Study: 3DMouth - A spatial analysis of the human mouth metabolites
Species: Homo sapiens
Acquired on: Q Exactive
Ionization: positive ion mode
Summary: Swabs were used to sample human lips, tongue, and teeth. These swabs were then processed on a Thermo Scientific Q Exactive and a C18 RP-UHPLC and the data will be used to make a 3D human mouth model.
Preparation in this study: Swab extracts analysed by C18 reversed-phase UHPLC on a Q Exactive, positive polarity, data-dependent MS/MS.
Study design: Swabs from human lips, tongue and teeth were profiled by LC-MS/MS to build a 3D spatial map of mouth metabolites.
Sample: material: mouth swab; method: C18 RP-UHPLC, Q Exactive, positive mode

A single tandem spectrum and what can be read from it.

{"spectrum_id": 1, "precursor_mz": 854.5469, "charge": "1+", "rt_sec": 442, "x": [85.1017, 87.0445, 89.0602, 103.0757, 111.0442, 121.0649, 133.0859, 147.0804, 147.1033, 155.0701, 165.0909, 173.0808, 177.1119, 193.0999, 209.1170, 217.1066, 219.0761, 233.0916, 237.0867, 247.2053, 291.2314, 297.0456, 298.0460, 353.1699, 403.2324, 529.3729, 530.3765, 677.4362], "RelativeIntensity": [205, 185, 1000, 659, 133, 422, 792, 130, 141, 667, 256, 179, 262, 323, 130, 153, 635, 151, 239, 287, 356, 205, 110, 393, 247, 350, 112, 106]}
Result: By mass alone: 89.0602 C4H9O2+, 87.0445 C4H7O2+, 85.1017 C6H13+. Often a marker: 89.0602 (polyethylene glycol unit); isomers are possible.
